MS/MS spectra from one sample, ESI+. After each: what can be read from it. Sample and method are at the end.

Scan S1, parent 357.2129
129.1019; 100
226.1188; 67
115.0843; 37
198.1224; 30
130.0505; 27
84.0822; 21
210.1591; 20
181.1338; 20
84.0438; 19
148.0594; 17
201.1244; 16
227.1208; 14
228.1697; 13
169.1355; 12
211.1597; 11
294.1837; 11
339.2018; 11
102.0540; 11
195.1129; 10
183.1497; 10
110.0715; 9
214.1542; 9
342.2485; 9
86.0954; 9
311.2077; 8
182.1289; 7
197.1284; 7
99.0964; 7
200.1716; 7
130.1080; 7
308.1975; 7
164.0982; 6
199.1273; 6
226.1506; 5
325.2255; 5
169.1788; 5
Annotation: Ion C16H29N4O5+, likely [M+H]+ of C16H28N4O5; structure open. RT 2.8 min.
Possible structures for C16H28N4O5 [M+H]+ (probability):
Pro-Gln-Ile, CCC(C)C(NC(=O)C(CCC(N)=O)NC(=O)C1CCCN1)C(=O)O: 0.16
none of these: 0.84
Peak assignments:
339.2018: C16H27N4O4+ (H2O lost)
311.2077: C15H27N4O3+ (CH2O2 lost)
228.1697: C11H22N3O2+
214.1542: C10H20N3O2+
210.1591: C11H20N3O+
198.1224: C9H16N3O2+
197.1284: C10H17N2O2+
195.1129: C10H15N2O2+
183.1497: C10H19N2O+
182.1289: C9H16N3O+
181.1338: C10H17N2O+
148.0594: C5H10NO4+
130.0505: C5H8NO3+
129.1019: C6H13N2O+
110.0715: C5H8N3+
102.0540: C4H8NO2+
86.0954: C5H12N+
84.0438: C4H6NO+

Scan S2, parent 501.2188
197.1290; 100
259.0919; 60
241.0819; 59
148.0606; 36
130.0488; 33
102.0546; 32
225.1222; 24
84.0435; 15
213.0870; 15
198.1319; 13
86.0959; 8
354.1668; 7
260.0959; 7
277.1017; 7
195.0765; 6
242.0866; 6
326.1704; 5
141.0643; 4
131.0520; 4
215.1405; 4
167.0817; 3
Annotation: Ion C21H33N4O10+, likely [M+H]+ of C21H32N4O10; structure open. RT 2.9 min.
Possible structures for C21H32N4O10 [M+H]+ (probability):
CC(C)CC(NC(=O)C1CCC(=O)N1)C(=O)NC(CCC(=O)O)C(=O)NC(CCC(=O)O)C(=O)O (in silico): 0.08
CCC(C)C(NC(=O)C1CCC(=O)N1)C(=O)NC(CCC(=O)O)C(=O)NC(CCC(=O)O)C(=O)O (in silico): 0.07
none of these: 0.85
Peak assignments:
326.1704: C15H24N3O5+
277.1017: C10H17N2O7+
259.0919: C10H15N2O6+
241.0819: C10H13N2O5+
225.1222: C11H17N2O3+
213.0870: C9H13N2O4+
197.1290: C10H17N2O2+
195.0765: C9H11N2O3+
148.0606: C5H10NO4+
130.0488: C5H8NO3+
102.0546: C4H8NO2+
86.0959: C5H12N+
84.0435: C4H6NO+

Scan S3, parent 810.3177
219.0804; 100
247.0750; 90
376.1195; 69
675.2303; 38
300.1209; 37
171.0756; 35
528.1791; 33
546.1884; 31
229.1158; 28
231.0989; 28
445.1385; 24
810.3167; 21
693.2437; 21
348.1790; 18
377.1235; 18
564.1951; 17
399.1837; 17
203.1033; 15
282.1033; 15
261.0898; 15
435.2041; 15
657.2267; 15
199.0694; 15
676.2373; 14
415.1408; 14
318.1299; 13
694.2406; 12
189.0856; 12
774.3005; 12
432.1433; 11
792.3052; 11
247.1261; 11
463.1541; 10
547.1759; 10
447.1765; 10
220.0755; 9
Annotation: Ion formula probably C31H52N7O16S+. RT 2.9 min.
Possible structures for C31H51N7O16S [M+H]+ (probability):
CSCCC(NC(=O)C(N)CC(=O)O)C(=O)NC(CCC(=O)O)C(=O)NC(CO)C(=O)NC(C(=O)NC(CCC(=O)O)C(=O)NC(C(=O)O)C(C)C)C(C)O (in silico): 0.12
none of these: 0.88
Peak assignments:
810.3167: precursor
792.3052: C31H50N7O15S+ (H2O lost)
199.0694: C8H11N2O4+
189.0856: C7H13N2O4+
171.0756: C7H11N2O3+

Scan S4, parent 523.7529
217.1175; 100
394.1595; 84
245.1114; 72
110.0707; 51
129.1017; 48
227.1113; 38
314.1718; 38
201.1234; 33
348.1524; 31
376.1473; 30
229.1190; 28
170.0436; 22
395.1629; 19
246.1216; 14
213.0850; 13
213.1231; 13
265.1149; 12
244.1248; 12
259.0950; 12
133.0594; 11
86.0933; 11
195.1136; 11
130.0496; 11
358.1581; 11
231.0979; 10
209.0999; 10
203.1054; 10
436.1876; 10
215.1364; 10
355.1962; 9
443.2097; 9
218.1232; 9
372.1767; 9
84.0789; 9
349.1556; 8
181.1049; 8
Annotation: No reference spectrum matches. No confident formula. Fragments with one fitting formula: 130.0496 C5H8NO3+, 84.0789 C5H10N+. RT 2.9 min.

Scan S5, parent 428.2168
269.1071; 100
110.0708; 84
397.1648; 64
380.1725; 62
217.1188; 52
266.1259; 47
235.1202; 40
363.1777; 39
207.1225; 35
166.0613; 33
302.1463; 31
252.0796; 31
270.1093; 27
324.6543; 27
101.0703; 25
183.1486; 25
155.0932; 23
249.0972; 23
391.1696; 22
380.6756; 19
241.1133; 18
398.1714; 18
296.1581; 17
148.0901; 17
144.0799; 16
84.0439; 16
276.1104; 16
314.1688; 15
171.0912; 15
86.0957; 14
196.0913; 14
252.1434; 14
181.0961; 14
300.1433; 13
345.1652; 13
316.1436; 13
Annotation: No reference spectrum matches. No confident formula. Fragments with one fitting formula: 144.0799 C10H10N+, 101.0703 C4H9N2O+, 86.0957 C5H12N+, 84.0439 C4H6NO+. RT 2.9 min.

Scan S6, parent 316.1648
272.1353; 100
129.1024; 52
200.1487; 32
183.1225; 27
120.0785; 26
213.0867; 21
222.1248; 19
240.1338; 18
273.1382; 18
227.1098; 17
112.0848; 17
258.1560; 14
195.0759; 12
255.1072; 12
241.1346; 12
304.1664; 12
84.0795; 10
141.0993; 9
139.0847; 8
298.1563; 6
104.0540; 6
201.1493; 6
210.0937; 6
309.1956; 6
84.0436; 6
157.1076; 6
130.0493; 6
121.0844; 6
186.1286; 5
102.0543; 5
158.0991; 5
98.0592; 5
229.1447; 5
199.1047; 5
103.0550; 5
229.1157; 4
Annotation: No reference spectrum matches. No confident formula. Fragments with one fitting formula: 130.0493 C5H8NO3+, 102.0543 C4H8NO2+, 84.0795 C5H10N+. RT 3.0 min.

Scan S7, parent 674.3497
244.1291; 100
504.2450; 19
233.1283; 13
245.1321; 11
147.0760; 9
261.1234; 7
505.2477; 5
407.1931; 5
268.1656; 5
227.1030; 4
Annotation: [M+H]+ of C32H47N7O9; a weak lead is CC(N)C(=O)NC(C(=O)N1CCCC1C(=O)NC(Cc1ccc(O)cc1)C(=O)N1CCCC1C(=O)NC(CCC(N)=O)C(=O)O)C(C)C or something close to it. RT 3.0 min.
Possible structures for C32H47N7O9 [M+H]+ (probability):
CC(N)C(=O)NC(C(=O)N1CCCC1C(=O)NC(Cc1ccc(O)cc1)C(=O)N1CCCC1C(=O)NC(CCC(N)=O)C(=O)O)C(C)C: 0.51
none of these: 0.49
Peak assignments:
261.1234: C14H17N2O3+
233.1283: C13H17N2O2+
147.0760: C5H11N2O3+

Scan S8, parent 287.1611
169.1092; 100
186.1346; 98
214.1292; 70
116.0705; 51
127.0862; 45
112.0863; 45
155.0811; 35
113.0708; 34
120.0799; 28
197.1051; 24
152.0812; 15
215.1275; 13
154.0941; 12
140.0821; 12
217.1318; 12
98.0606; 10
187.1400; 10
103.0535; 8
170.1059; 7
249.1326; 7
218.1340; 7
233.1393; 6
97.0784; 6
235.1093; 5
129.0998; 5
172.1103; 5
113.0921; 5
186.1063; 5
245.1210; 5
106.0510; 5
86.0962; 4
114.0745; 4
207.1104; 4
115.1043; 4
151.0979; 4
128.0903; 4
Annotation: Ion formula probably C13H23N2O5+. This spectrum alone may not be enough to confirm it. RT 3.1 min.
Peak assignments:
215.1275: C11H19O4+ (C2H4N2O lost)
207.1104: C11H15N2O2+ (C2H8O3 lost)
197.1051: C13H13N2+ (H10O5 lost)
172.1103: C12H14N+
155.0811: C7H11N2O2+
127.0862: C6H11N2O+
120.0799: C8H10N+
116.0705: C5H10NO2+
113.0708: C5H9N2O+
103.0535: C8H7+
98.0606: C5H8NO+
86.0962: C5H12N+

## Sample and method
Sample origin: Staphylococcus aureus
MS platform: impact
Study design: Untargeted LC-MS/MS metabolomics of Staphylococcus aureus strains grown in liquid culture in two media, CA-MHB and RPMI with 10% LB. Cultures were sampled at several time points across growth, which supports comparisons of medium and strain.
Medium: RPMI + 10% LB
Method: positive polarity, MS2
Strain: TCH1516
Time: 2.0 h
Study: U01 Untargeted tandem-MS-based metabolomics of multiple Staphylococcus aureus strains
